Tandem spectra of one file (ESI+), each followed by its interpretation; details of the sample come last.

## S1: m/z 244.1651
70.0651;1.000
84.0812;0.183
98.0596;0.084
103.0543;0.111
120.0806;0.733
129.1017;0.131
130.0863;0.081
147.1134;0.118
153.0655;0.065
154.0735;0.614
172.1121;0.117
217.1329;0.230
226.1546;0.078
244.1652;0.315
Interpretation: Ion C11H22N3O3+, likely [M+H]+ of C11H21N3O3; structure open. Likely class: Carboxylic acids and derivatives. Retention time: 3.6 min.
Candidates for C11H21N3O3 [M+H]+, with the chance of each: prolyllysine, NCCCCC(NC(=O)C1CCCN1)C(=O)O 15%; N6-Prolyl-Lysine, NC(CCCCNC(=O)C1CCCN1)C(=O)O 4%; something else 81%
Assigned peaks: 244.1652 = C11H22N3O3+ (precursor); 226.1546 = C11H20N3O2+ (H2O lost); 154.0735 = C7H10N2O2+•; 147.1134 = C6H15N2O2+ (C5H7NO lost); 130.0863 = C6H12NO2+; 129.1017 = C6H13N2O+; 103.0543 = C8H7+; 98.0596 = C5H8NO+; 84.0812 = C5H10N+; 70.0651 = C4H8N+

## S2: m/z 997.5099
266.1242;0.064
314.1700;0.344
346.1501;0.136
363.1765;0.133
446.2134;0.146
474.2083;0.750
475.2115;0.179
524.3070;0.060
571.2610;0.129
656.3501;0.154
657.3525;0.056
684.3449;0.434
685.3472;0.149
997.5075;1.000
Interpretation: Ion C46H69N12O13+, likely [M+H]+ of C46H68N12O13; structure open. Retention time: 4.1 min.
Candidates for C46H68N12O13 [M+H]+, with the chance of each: CC(C)CC(NC(=O)C1CCCN1C(=O)C(CCC(N)=O)NC(=O)C(Cc1cnc[nH]1)NC(=O)C1CCCN1C(=O)C1CCC(=O)N1)C(=O)N1CCCC1C(=O)N1CCCC1C(=O)NC(C(=O)O)C(C)O (in silico) 8%; CCC(C)C(NC(=O)C1CCCN1C(=O)C(CCC(N)=O)NC(=O)C(Cc1cnc[nH]1)NC(=O)C1CCCN1C(=O)C1CCC(=O)N1)C(=O)N1CCCC1C(=O)N1CCCC1C(=O)NC(C(=O)O)C(C)O (in silico) 3%; something else 89%

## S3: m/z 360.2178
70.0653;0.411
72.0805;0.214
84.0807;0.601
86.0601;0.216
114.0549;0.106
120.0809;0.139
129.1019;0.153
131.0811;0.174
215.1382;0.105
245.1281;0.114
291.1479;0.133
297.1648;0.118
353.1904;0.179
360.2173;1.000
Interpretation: Fragments with one fitting formula: 131.0811 C5H11N2O2+, 114.0549 C5H8NO2+, 86.0601 C4H8NO+, 84.0807 C5H10N+, 72.0805 C4H10N+, 70.0653 C4H8N+. No confident formula. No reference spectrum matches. Retention time: 4.3 min.

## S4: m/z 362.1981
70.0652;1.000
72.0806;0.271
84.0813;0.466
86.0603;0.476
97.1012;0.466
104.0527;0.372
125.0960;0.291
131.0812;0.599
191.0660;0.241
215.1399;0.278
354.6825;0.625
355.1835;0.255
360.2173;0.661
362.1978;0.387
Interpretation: Fragments with one fitting formula: 97.1012 C7H13+, 86.0603 C4H8NO+, 84.0813 C5H10N+, 72.0806 C4H10N+, 70.0652 C4H8N+. No confident formula. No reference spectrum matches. Retention time: 4.3 min.

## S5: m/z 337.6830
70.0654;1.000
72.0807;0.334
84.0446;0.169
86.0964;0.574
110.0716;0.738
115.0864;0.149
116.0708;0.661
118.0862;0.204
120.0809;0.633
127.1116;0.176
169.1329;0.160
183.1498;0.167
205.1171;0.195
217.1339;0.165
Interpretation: Fragments with one fitting formula: 118.0862 C5H12NO2+, 116.0708 C5H10NO2+, 115.0864 C5H11N2O+, 86.0964 C5H12N+, 84.0446 C4H6NO+, 72.0807 C4H10N+, 70.0654 C4H8N+. No confident formula. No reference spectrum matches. Retention time: 4.4 min.

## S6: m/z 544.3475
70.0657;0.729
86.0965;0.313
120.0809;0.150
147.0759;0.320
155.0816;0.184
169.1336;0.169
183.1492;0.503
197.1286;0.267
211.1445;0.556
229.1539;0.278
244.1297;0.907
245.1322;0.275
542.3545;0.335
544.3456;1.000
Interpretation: Fragments with one fitting formula: 147.0759 C5H11N2O3+, 86.0965 C5H12N+, 70.0657 C4H8N+. No confident formula. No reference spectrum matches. Retention time: 4.7 min.

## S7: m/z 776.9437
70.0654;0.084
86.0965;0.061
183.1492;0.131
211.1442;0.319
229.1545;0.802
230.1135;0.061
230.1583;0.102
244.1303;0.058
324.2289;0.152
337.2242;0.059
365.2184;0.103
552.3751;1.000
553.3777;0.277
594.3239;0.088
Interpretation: Fragments with one fitting formula: 86.0965 C5H12N+, 70.0654 C4H8N+. No confident formula. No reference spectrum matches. Retention time: 5.8 min.

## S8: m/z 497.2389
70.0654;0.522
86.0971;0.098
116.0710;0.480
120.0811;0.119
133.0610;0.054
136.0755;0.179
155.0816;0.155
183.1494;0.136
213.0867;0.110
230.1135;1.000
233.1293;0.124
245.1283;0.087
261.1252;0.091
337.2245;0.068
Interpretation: Fragments with one fitting formula: 116.0710 C5H10NO2+, 86.0971 C5H12N+, 70.0654 C4H8N+. No confident formula. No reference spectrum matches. Retention time: 5.8 min.

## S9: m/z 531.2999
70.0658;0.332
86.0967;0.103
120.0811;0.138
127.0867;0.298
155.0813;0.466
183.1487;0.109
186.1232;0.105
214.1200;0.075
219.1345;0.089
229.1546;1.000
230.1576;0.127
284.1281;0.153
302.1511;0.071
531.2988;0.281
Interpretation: Ion C27H40N5O6+, likely [M+H]+ of C27H39N5O6; structure open. The selected precursor is its M+1 isotope peak. Retention time: 5.9 min.

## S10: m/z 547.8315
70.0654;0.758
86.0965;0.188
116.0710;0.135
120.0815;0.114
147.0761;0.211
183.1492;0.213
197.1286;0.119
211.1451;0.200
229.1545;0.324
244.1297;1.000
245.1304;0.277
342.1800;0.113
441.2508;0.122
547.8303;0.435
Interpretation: Fragments with one fitting formula: 116.0710 C5H10NO2+, 86.0965 C5H12N+, 70.0654 C4H8N+. No confident formula. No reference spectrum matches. Retention time: 6.7 min.

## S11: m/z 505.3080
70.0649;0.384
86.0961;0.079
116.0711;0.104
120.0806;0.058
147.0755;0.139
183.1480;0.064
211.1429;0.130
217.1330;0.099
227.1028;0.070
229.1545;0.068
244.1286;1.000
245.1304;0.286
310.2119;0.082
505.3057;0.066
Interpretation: Fragments with one fitting formula: 147.0755 C5H11N2O3+, 116.0711 C5H10NO2+, 86.0961 C5H12N+, 70.0649 C4H8N+. Tentative formulas, best first: C28H45N2O4S+ (score 0.14, explains 96%). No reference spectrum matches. Retention time: 6.9 min.

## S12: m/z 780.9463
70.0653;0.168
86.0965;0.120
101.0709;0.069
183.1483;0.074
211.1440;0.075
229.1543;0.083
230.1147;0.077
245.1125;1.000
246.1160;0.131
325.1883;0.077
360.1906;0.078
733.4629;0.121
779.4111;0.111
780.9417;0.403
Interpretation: Fragments with one fitting formula: 101.0709 C4H9N2O+, 86.0965 C5H12N+, 70.0653 C4H8N+. No confident formula. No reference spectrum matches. Retention time: 7.4 min.

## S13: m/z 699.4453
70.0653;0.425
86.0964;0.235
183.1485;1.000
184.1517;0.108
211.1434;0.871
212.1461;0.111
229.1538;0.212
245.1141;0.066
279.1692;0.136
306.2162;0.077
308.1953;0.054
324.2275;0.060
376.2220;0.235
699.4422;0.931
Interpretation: Ion C37H59N6O7+, likely [M+H]+ of C37H58N6O7; structure open. Retention time: 7.5 min.
Assigned peaks: 699.4422 = C37H59N6O7+ (precursor); 376.2220 = C20H30N3O4+; 324.2275 = C17H30N3O3+; 308.1953 = C16H26N3O3+; 306.2162 = C17H28N3O2+; 279.1692 = C15H23N2O3+; 229.1538 = C11H21N2O3+; 86.0964 = C5H12N+; 70.0653 = C4H8N+

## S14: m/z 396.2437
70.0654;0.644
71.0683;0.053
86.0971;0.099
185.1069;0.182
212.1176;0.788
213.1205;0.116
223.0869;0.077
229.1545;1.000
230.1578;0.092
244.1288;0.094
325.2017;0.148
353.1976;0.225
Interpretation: Fragments with one fitting formula: 86.0971 C5H12N+, 70.0654 C4H8N+. No confident formula. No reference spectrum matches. Retention time: 7.8 min.

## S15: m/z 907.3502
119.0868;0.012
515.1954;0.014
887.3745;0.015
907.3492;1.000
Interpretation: Ion formula probably C53H58NaO8P2+. This ion alone may not settle the call. Retention time: 18.0 min.

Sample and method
Species: Burkholderia
Mass spectrometer: impact
Sample: strain: Burkholderia thailandensis E264; time: 48 h; extract: solid-phase extraction; medium: LB
Project: Burkholderia trimethoprim LB
